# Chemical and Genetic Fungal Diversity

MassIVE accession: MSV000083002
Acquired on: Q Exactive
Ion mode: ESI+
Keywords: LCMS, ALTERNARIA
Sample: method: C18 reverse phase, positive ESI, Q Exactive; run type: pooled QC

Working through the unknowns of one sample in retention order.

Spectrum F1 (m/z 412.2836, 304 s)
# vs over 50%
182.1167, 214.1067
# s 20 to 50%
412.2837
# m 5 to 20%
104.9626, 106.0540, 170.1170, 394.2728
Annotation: Neutral losses: H2O to 394.2728. Fragment formulas: 394.2728 C26H36NO2+, 182.1167 C10H16NO2+, 170.1170 C9H16NO2+. Likely formula C26H37NO3 ([M+H]+, ion C26H38NO3+).

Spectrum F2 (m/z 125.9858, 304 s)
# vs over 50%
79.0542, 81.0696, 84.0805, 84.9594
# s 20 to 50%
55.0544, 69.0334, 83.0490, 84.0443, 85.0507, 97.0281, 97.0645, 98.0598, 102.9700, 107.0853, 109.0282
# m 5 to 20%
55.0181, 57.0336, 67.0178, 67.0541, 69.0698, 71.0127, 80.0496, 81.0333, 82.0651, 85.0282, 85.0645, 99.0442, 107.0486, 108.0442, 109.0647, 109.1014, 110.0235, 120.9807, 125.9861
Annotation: No formula scored well. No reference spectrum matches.

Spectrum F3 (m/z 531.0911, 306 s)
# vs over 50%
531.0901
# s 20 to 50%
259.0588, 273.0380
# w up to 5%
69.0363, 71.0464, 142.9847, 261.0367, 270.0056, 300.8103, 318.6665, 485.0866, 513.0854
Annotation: Neutral losses: CH2O2 to 485.0866. Fragments: 485.0866 C27H17O9+, 273.0380 C14H9O6+, 259.0588 C14H11O5+. Tentative composition C28H19O11+. Estimated probability 0.86.
Possible structures for C28H18O11 [M+H]+ (probability): 0.20 dialtenuisol, COc1cc(O)c2c(=O)oc3c(-c4c(O)cc5c(c4O)c(=O)oc4cc(O)cc(C)c45)c(O)c(O)cc3c2c1; 0.03 Ustilaginoidin B, Cc1cc(O)c2c(O)c3c(O)cc(=O)c(-c4c(=O)cc(O)c5c(O)c6c(O)cc(CO)oc6cc45)c3cc2o1; 0.77 other
